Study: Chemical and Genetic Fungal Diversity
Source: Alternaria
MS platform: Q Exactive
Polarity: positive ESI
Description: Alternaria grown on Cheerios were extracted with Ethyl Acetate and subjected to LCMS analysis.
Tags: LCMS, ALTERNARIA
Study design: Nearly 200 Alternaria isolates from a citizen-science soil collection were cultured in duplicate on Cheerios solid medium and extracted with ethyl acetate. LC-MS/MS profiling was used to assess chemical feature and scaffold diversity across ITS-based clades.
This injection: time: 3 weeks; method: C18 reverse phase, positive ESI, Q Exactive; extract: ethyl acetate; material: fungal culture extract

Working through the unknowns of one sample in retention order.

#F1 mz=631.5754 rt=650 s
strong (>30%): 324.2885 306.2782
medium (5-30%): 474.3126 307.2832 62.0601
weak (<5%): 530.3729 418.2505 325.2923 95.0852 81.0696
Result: Ranked ion formulas (unconfirmed): C40H75N2O3+, score 0.80. The first would be C40H74N2O3 as [M+H]+. Assuming C40H75N2O3+: main product ions: 324.2885 C20H38NO2+, 306.2782 C20H36NO+, 62.0601 C2H8NO+. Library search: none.

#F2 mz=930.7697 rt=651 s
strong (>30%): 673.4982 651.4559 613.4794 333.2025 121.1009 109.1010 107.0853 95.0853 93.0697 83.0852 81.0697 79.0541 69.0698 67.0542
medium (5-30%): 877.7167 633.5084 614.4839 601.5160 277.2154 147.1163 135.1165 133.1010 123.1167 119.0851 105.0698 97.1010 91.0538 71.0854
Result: Ion C57H104NO8+, likely [M+NH4]+ of C57H100O8; structure open.
Peaks:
  m/z 67.0542 C5H7+
  m/z 69.0698 C5H9+
  m/z 71.0854 C5H11+
  m/z 79.0541 C6H7+
  m/z 81.0697 C6H9+
  m/z 83.0852 C6H11+
  m/z 91.0538 C7H7+
  m/z 93.0697 C7H9+
  m/z 95.0853 C7H11+
  m/z 97.1010 C7H13+
  m/z 105.0698 C8H9+
  m/z 107.0853 C8H11+
  m/z 109.1010 C8H13+
  m/z 119.0851 C9H11+
  m/z 121.1009 C9H13+
  m/z 123.1167 C9H15+
  m/z 133.1010 C10H13+
  m/z 135.1165 C10H15+
  m/z 147.1163 C11H15+
  m/z 277.2154 C18H29O2+
  m/z 601.5160 C39H69O4+
  m/z 613.4794 C39H65O5+
  m/z 633.5084 C39H69O6+

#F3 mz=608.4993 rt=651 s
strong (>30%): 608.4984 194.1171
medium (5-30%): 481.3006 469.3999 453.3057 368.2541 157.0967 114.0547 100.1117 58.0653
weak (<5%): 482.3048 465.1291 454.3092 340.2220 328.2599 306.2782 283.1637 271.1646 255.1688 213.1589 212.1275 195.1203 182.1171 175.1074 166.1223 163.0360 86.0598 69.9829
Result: Ion formula probably C38H67NNaO3+.
Chance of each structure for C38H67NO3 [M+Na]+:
  CCCCCC=CCC=CCCCCCCCC(=O)NCCOC(=O)CCCCCCCC=CCC=CCCCCC (in silico): 13%
  none of these: 87%
Peaks:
  m/z 58.0653 C3H8N+
  m/z 86.0598 C4H8NO+
  m/z 100.1117 C6H14N+
  m/z 114.0547 C5H8NO2+
  m/z 163.0360 C7H8NaO3+
  m/z 166.1223 C10H16NO+
  m/z 182.1171 C10H16NO2+
  m/z 194.1171 C11H16NO2+
  m/z 212.1275 C11H18NO3+
  m/z 306.2782 C20H36NO+
  m/z 328.2599 C20H35NNaO+
  m/z 368.2541 C22H35NNaO2+
  m/z 469.3999 C30H54NaO2+
  m/z 608.4984 precursor

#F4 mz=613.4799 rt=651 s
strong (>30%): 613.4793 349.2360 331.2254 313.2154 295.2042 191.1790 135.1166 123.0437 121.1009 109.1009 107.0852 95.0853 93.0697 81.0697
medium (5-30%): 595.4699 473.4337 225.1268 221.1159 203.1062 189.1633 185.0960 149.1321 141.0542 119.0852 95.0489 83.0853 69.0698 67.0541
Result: Ion formula probably C37H66NaO5+. This ion alone may not settle the call.
Peaks:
  m/z 67.0541 C5H7+
  m/z 69.0698 C5H9+
  m/z 81.0697 C6H9+
  m/z 83.0853 C6H11+
  m/z 93.0697 C7H9+
  m/z 95.0489 C6H7O+
  m/z 95.0853 C7H11+
  m/z 107.0852 C8H11+
  m/z 109.1009 C8H13+
  m/z 119.0852 C9H11+
  m/z 121.1009 C9H13+
  m/z 123.0437 C7H7O2+
  m/z 135.1166 C10H15+
  m/z 141.0542 C7H9O3+
  m/z 149.1321 C11H17+
  m/z 185.0960 C13H13O+
  m/z 189.1633 C14H21+
  m/z 191.1790 C14H23+
  m/z 203.1062 C13H15O2+
  m/z 221.1159 C13H17O3+
  m/z 225.1268 C16H17O+
  m/z 295.2042 C21H27O+
  m/z 313.2154 C21H29O2+
  m/z 331.2254 C21H31O3+
  m/z 349.2360 C21H33O4+
  m/z 473.4337 C32H57O2+
  m/z 595.4699 C37H64NaO4+ (loss of H2O)
  m/z 613.4793 precursor

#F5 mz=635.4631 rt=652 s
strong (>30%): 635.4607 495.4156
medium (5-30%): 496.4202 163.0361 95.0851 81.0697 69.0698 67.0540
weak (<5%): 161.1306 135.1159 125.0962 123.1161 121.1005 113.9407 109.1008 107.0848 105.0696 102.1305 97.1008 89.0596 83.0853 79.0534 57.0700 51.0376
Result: Low-mass fragments fit 109.1008 C8H13+, 97.1008 C7H13+, 95.0851 C7H11+, 81.0697 C6H9+, 69.0698 C5H9+, 67.0540 C5H7+. Formula: undetermined. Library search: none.

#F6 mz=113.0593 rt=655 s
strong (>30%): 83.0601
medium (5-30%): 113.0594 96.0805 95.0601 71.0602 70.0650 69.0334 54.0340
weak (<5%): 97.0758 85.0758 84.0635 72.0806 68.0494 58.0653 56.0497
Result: Low-mass fragments fit 83.0601 C4H7N2+, 71.0602 C3H7N2+, 69.0334 C4H5O+, 54.0340 C3H4N+. Formula: undetermined. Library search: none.

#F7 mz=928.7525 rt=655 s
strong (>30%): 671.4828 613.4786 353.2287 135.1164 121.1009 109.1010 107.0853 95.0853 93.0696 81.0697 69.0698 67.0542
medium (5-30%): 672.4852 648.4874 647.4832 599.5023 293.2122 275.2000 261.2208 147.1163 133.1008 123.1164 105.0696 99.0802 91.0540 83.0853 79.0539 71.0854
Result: Ion formula probably C57H102NO8+.
Peaks:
  m/z 67.0542 C5H7+
  m/z 69.0698 C5H9+
  m/z 71.0854 C5H11+
  m/z 79.0539 C6H7+
  m/z 81.0697 C6H9+
  m/z 83.0853 C6H11+
  m/z 91.0540 C7H7+
  m/z 93.0696 C7H9+
  m/z 95.0853 C7H11+
  m/z 99.0802 C6H11O+
  m/z 105.0696 C8H9+
  m/z 107.0853 C8H11+
  m/z 109.1010 C8H13+
  m/z 121.1009 C9H13+
  m/z 123.1164 C9H15+
  m/z 133.1008 C10H13+
  m/z 135.1164 C10H15+
  m/z 147.1163 C11H15+
  m/z 261.2208 C18H29O+
  m/z 275.2000 C18H27O2+
  m/z 293.2122 C21H27N+•
  m/z 599.5023 C39H67O4+

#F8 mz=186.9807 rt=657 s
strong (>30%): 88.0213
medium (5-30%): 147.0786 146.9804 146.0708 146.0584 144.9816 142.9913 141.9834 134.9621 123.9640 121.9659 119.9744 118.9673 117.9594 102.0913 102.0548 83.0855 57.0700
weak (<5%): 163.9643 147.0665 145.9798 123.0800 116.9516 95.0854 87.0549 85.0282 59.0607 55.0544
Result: Likely inorganic or metal-containing ion. A better scan would help confirm this.

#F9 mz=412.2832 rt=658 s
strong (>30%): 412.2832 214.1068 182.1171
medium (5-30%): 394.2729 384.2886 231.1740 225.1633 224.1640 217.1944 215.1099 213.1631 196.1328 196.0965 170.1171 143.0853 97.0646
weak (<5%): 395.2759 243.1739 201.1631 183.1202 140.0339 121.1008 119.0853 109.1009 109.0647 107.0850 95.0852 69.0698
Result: Ion formula C26H38NO3+; adduct and structure open.
Peaks:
  m/z 95.0852 C7H11+
  m/z 97.0646 C6H9O+
  m/z 109.1009 C8H13+
  m/z 119.0853 C9H11+
  m/z 143.0853 C11H11+
  m/z 170.1171 C9H16NO2+
  m/z 182.1171 C10H16NO2+
  m/z 196.0965 C10H14NO3+
  m/z 196.1328 C11H18NO2+
  m/z 201.1631 C15H21+
  m/z 213.1631 C16H21+
  m/z 217.1944 C16H25+
  m/z 224.1640 C13H22NO2+
  m/z 225.1633 C17H21+
  m/z 231.1740 C16H23O+
  m/z 384.2886 C25H38NO2+ (loss of CO)
  m/z 394.2729 C26H36NO2+ (loss of H2O)
  m/z 412.2832 precursor

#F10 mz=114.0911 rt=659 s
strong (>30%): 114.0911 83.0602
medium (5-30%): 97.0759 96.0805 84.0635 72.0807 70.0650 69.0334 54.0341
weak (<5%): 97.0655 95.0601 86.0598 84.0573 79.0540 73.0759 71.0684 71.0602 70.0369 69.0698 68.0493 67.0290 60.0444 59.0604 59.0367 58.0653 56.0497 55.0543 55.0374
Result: Ion C6H12NO+, likely [M+H]+ of C6H11NO; structure open.

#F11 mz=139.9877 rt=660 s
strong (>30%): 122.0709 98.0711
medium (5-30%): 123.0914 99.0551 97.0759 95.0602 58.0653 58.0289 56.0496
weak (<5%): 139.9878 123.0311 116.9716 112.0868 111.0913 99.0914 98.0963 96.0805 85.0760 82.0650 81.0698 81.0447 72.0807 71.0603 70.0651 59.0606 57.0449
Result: Formula: undetermined. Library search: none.

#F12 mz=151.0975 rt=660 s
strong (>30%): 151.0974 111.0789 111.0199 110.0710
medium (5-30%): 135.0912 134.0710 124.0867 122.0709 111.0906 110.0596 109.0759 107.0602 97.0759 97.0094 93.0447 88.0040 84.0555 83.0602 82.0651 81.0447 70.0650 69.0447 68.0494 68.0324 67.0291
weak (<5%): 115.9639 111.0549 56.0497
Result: Ion formula probably C7H11N4+.
Peaks:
  m/z 56.0497 C3H6N+ (loss of C4H5N3)
  m/z 67.0291 C3H3N2+ (loss of C4H8N2)
  m/z 68.0494 C4H6N+ (loss of C3H5N3)
  m/z 69.0447 C3H5N2+ (loss of C4H6N2)
  m/z 70.0650 C4H8N+ (loss of C3H3N3)
  m/z 81.0447 C4H5N2+ (loss of C3H6N2)
  m/z 82.0651 C5H8N+ (loss of C2H3N3)
  m/z 83.0602 C4H7N2+ (loss of C3H4N2)
  m/z 84.0555 C3H6N3+ (loss of C4H5N)
  m/z 93.0447 C5H5N2+ (loss of C2H6N2)
  m/z 97.0759 C5H9N2+ (loss of C2H2N2)
  m/z 107.0602 C6H7N2+ (loss of CH4N2)
  m/z 109.0759 C6H9N2+ (loss of CH2N2)
  m/z 110.0710 C5H8N3+ (loss of C2H3N)
  m/z 111.0906 C6H11N2+ (loss of CN2)
  m/z 122.0709 C6H8N3+ (loss of CH3N)
  m/z 124.0867 C6H10N3+ (loss of HCN)
  m/z 134.0710 C7H8N3+ (loss of NH3)
  m/z 151.0974 precursor

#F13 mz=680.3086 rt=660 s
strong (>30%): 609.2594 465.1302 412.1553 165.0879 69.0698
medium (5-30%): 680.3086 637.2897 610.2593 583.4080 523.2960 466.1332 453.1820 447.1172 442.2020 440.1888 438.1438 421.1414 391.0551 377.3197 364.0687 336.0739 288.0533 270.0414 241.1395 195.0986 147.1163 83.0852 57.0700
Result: Low-mass fragments fit 147.1163 C11H15+, 83.0852 C6H11+, 69.0698 C5H9+, 57.0700 C4H9+. Formula: undetermined. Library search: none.

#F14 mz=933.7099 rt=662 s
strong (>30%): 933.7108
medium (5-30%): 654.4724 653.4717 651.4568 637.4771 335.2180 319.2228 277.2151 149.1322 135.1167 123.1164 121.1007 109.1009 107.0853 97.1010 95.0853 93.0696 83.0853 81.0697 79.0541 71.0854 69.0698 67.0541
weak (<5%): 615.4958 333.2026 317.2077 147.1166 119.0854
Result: Ion formula probably C57H98NaO8+.
Peaks:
  m/z 67.0541 C5H7+
  m/z 69.0698 C5H9+
  m/z 71.0854 C5H11+
  m/z 79.0541 C6H7+
  m/z 81.0697 C6H9+
  m/z 83.0853 C6H11+
  m/z 93.0696 C7H9+
  m/z 95.0853 C7H11+
  m/z 97.1010 C7H13+
  m/z 107.0853 C8H11+
  m/z 109.1009 C8H13+
  m/z 119.0854 C9H11+
  m/z 121.1007 C9H13+
  m/z 123.1164 C9H15+
  m/z 135.1167 C10H15+
  m/z 147.1166 C11H15+
  m/z 149.1322 C11H17+
  m/z 277.2151 C18H29O2+
  m/z 317.2077 C18H30NaO3+
  m/z 319.2228 C18H32NaO3+
  m/z 333.2026 C18H30NaO4+
  m/z 335.2180 C18H32NaO4+
  m/z 637.4771 C39H66NaO5+
  m/z 651.4568 C39H64NaO6+
  m/z 653.4717 C39H66NaO6+
  m/z 933.7108 precursor

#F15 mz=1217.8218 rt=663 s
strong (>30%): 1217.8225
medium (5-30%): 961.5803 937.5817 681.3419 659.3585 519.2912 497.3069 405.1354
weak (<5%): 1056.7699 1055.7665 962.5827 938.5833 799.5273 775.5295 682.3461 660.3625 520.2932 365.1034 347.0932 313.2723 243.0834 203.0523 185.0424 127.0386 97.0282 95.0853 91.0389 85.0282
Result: Ion formula probably C64H122NaO17S+. This ion alone may not settle the call.
